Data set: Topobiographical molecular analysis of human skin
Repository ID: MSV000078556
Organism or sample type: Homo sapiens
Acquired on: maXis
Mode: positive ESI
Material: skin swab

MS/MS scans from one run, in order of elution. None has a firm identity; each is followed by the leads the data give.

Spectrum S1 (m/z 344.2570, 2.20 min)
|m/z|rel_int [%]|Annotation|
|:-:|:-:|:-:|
|89.0601|4||
|91.0552|3||
|105.0327|48|C7H5O+|
|106.0372|6||
|110.0355|8||
|125.0599|6|C7H9O2+|
|133.0855|28||
|153.0537|10||
|154.0635|9|C11H8N+|
|161.0983|4||
|163.0757|100|C10H11O2+|
|164.0819|9||
|177.1100|14||
|182.0528|4||
|185.0808|48||
|198.9693|4||
|211.0736|5||
|221.1357|7||
|229.1246|4||
|239.1484|6||
|269.0742|4||
|283.1793|7||
|295.7869|4||
|310.1754|4||
|320.9969|4||
|325.7053|4||
|327.2008|30||
|328.2063|10||
Interpretation: Ion formula probably C22H34NO2+. A better scan would help confirm this.

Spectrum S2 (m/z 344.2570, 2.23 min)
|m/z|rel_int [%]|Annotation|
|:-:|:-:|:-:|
|105.0323|46|C7H5O+|
|106.0390|4||
|111.0456|4||
|127.1207|4||
|133.0859|24||
|134.0873|8||
|139.0374|8||
|153.0544|9||
|154.0632|10|C11H8N+|
|163.0748|100|C10H11O2+|
|164.0777|11||
|167.0779|4||
|170.0580|6|C11H8NO+|
|177.1130|31||
|185.0793|36||
|186.1259|5|C13H16N+|
|211.0755|7||
|214.1189|13|C14H16NO+|
|221.1386|7||
|228.1370|8|C15H18NO+|
|239.1484|7||
|275.1072|4||
|282.1809|5|C19H24NO+ (C3H10O lost)|
|283.1764|13||
|309.1915|5||
|327.2016|85||
|328.2025|19||
|329.2010|5||
Interpretation: Ion formula probably C22H34NO2+. A better scan would help confirm this.

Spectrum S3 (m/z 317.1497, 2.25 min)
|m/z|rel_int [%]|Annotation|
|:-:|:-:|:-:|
|105.0337|25|C7H5O+|
|105.0681|8|C8H9+|
|106.0414|11||
|149.0590|100|C9H9O2+|
|150.0613|20||
|151.0720|7|C4H11N2O4+|
|152.0432|8||
|159.0407|7|C5H7N2O4+|
|163.0379|10|C9H7O3+|
|165.0538|10|C9H9O3+|
|167.0692|19|C9H11O3+|
|178.0634|11||
|182.0590|14|C12H8NO+|
|185.0775|8||
|194.0573|49||
|195.0661|13||
|196.0632|7||
|197.0812|31|C10H13O4+|
|198.0869|13||
|209.0804|61|C11H13O4+|
|212.1656|9||
|227.0929|58||
|228.0968|8||
|251.0913|14||
|263.0908|36||
|264.0926|9||
|281.1035|48||
|282.1085|10||
Interpretation: Ion formula probably C17H21N2O4+.

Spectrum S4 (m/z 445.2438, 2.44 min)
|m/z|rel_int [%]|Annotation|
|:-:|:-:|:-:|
|105.0691|5|C8H9+|
|111.0435|2||
|117.0678|3||
|123.9177|2||
|141.0726|4||
|145.0988|8|C11H13+|
|147.0790|4||
|159.0763|3||
|159.1136|3||
|167.1049|2||
|183.1139|3||
|187.1091|3||
|193.0820|6||
|195.0818|2||
|207.0822|3||
|211.1104|5|C15H15O+|
|217.1224|13|C14H17O2+|
|219.1385|3||
|235.1314|7|C14H19O3+|
|247.1318|32||
|248.1399|6||
|265.1433|100|C15H21O4+|
|266.0627|3||
|266.1456|20||
|267.1465|6||
|283.1495|2||
|443.0773|2||
|443.1564|3||
Interpretation: Ion formula probably C22H37O9+.

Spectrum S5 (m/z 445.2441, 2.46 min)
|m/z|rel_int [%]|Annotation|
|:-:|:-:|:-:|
|105.0698|2||
|111.0431|2||
|119.0878|3||
|135.0836|2||
|145.0629|2||
|159.0794|2||
|159.1191|3||
|167.1055|2||
|173.1291|2||
|193.0822|2||
|217.1189|6|C14H17O2+|
|229.1223|4|C15H17O2+|
|235.1320|4||
|247.1324|22||
|248.1366|5||
|265.1439|100|C15H21O4+|
|266.1470|18||
|283.1529|3||
Interpretation: Ion formula probably C22H37O9+. Class: Prenol lipids.

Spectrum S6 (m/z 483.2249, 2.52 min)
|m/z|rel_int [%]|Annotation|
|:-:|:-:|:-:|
|121.0638|35|C8H9O+|
|133.0524|34||
|137.0574|100||
|148.0377|52||
|153.1239|37|C8H18NaO+|
|159.0908|35|C10H11N2+|
|168.0739|35||
|176.0484|43||
|176.0685|35||
|189.0231|35||
|198.0812|35||
|200.9794|37||
|224.1099|38||
|227.1063|51||
|253.1475|43||
|267.1534|37||
|271.0966|35||
|279.0665|34||
|283.1700|48||
|285.1142|65||
|297.1119|79||
|311.1564|38||
|315.1187|48||
|337.2445|37||
|338.1082|57||
|343.1006|48|C11H20N4NaO5S+|
|444.2058|66||
|471.7697|40||
Interpretation: Ion formula probably C20H36N4NaO6S+. Another ion of the same compound would help confirm this.

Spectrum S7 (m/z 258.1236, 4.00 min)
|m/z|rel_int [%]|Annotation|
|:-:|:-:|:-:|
|105.0335|34|C7H5O+|
|106.0367|4||
|160.9899|4||
|163.0755|100|C10H11O2+ (C4H5N3 lost)|
|164.0780|14||
|178.9989|3||
|197.0124|4||
|239.1270|30||
|240.1316|11||
|241.1384|2||
Interpretation: Ion formula probably C14H16N3O2+.

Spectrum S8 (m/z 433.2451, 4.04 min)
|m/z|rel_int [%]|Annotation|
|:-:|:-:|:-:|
|79.1127|9||
|99.0432|10|C5H7O2+|
|111.0434|38|C6H7O2+|
|113.0586|15|C6H9O2+|
|114.0640|9||
|127.0777|13||
|137.0582|10|C8H9O2+|
|155.0705|100|C8H11O3+|
|173.0821|33||
|217.1083|33|C10H17O5+|
|218.1109|14||
|227.1269|12|C12H19O4+|
|236.0755|12||
|251.0953|11||
|261.1334|19|C12H21O6+|
|268.1094|11||
|281.2293|10||
|296.1947|10||
|310.0980|9||
|341.1880|9||
|345.1516|28|C16H25O8+ (C5H12O lost)|
|389.1804|46|C18H29O9+ (C3H8 lost)|
|390.1814|27||
|413.2220|12||
|415.1901|12||
|415.2318|12|C21H35O8+ (H2O lost)|
|431.1926|14||
|431.3260|12||
Interpretation: Ion formula probably C21H37O9+.

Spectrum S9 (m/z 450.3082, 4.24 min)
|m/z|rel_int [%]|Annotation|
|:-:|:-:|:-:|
|97.1016|4||
|125.0947|10|C8H13O+|
|129.0715|4||
|171.1026|8||
|189.1119|5|C9H17O4+|
|197.0443|4|C9H9O5+|
|217.0117|4||
|220.1038|4||
|227.1274|42|C12H19O4+|
|228.1320|11||
|229.1356|5||
|239.1310|4||
|243.0950|4||
|245.1386|100|C12H21O5+|
|246.1405|12||
|247.1428|5||
|263.1477|4||
|277.1599|4|C13H25O6+|
|298.1025|5||
|337.1092|4||
|372.6645|4||
|397.2254|20||
|397.3397|5||
|398.2216|4||
|399.2283|4||
|415.2330|48||
|416.2336|17||
|448.2860|5||
Interpretation: Ion formula probably C22H44NO8+.

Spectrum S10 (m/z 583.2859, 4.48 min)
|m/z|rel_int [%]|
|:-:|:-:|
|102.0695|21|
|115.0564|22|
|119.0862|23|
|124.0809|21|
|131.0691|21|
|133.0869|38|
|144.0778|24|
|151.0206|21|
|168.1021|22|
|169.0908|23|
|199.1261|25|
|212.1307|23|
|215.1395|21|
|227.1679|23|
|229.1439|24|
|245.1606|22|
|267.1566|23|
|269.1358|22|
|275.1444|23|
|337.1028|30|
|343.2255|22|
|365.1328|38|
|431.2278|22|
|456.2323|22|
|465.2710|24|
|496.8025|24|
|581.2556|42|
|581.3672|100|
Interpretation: Ion formula probably C38H40NaO4+. Another ion of the same compound would help confirm this.

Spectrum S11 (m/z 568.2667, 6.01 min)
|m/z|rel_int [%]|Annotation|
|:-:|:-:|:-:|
|105.0333|25|C7H5O+|
|106.0375|3||
|149.0603|100|C9H9O2+|
|150.0640|15||
|151.0657|2||
|193.0857|54|C11H13O3+|
|194.0873|9||
|341.1022|53|C12H21O11+|
|342.1059|12||
|343.1057|3||
|344.1052|2||
|385.1268|4||
|551.1936|3||
|553.3386|3||
Interpretation: Ion formula probably C28H42NO11+.

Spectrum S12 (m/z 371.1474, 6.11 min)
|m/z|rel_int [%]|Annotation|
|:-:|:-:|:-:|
|105.0341|78|C7H5O+|
|106.0320|6||
|132.9811|12||
|143.0058|6||
|145.0650|6|C10H9O+|
|163.0753|100|C10H11O2+|
|164.0799|13||
|177.0917|9|C11H13O2+|
|191.0125|9||
|196.9659|6||
|200.1513|6||
|216.9852|6||
|218.9989|6||
|237.0061|8||
|240.0170|6||
|242.2182|6||
|252.0316|6||
|253.0087|7||
|270.0856|8||
|293.0361|14||
|295.0535|10||
|309.0977|11||
|310.0970|6||
|317.0084|8||
|353.2675|20||
|355.1281|6||
|356.2816|6||
|369.1322|16||
Interpretation: Ion formula probably C21H23O6+.

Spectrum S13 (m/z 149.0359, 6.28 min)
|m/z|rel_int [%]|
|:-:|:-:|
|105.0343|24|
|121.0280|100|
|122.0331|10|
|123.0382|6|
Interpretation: The ion is C7H5N2O2+. A better scan would help confirm this.

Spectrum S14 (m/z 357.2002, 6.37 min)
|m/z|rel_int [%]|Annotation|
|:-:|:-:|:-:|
|75.0925|3||
|91.0569|3||
|92.0577|4||
|105.0326|25|C7H5O+|
|106.0403|4||
|119.0495|23|C8H7O+|
|120.0529|4||
|163.0751|100|C10H11O2+|
|164.0811|4||
|177.0898|32|C11H13O2+|
|178.0963|4||
|238.1143|4||
|279.2300|3||
|301.2240|3||
|309.1953|3||
|340.2071|3||
|355.1546|3||
|355.2323|7||
|355.2860|6||
Interpretation: C22H29O4+; most likely C22H28O4 as [M+H]+. No structure assigned.

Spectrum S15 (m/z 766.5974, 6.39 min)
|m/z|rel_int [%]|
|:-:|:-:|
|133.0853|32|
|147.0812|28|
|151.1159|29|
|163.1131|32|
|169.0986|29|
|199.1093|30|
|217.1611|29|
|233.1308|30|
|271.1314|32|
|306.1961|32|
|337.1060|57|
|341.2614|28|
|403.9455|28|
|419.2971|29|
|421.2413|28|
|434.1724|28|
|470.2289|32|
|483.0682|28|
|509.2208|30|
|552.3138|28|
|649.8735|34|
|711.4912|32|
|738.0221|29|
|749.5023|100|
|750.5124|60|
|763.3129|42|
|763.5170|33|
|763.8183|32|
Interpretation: Ion formula probably C48H80NO6+.

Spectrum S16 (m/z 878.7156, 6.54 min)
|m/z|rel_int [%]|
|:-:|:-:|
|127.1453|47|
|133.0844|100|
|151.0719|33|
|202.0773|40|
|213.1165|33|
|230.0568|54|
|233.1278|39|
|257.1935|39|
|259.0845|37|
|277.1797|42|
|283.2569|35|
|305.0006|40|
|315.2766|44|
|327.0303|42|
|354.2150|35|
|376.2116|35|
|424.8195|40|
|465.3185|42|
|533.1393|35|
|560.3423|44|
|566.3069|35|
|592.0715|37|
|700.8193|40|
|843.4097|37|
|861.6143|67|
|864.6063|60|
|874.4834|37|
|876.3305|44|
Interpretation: Ion formula probably C56H96NO6+. A better scan would help confirm this.

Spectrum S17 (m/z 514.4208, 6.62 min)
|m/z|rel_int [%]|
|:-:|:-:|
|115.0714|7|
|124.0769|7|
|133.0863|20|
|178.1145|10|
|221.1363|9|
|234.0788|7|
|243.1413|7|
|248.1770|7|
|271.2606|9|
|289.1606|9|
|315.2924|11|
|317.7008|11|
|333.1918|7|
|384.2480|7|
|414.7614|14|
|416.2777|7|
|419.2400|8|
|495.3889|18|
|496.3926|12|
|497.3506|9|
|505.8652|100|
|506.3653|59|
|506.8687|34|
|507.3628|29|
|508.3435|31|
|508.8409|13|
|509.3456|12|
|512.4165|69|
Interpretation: Ion formula probably C26H58NO8+. The selected precursor is its M+2 isotope peak.

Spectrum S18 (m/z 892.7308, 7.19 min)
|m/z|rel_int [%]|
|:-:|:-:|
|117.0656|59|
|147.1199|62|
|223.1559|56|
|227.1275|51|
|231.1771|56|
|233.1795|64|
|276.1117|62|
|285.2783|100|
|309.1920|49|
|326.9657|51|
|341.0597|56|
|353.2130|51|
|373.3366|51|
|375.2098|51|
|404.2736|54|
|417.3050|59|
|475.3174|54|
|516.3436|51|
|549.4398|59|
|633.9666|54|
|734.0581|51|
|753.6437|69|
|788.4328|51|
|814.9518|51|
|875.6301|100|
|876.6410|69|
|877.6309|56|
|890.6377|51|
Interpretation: Ion formula probably C57H98NO6+. A better scan would help confirm this.

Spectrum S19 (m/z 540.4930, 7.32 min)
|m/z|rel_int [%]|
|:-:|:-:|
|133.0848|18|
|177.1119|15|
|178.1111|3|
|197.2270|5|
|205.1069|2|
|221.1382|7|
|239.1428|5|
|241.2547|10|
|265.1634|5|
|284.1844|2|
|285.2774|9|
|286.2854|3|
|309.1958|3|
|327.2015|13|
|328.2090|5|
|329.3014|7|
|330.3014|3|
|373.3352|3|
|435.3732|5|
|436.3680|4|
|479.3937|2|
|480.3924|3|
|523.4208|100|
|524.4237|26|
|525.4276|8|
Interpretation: Ion formula probably C33H66NO4+. Some main peaks are unassigned, so the spectrum may be mixed.
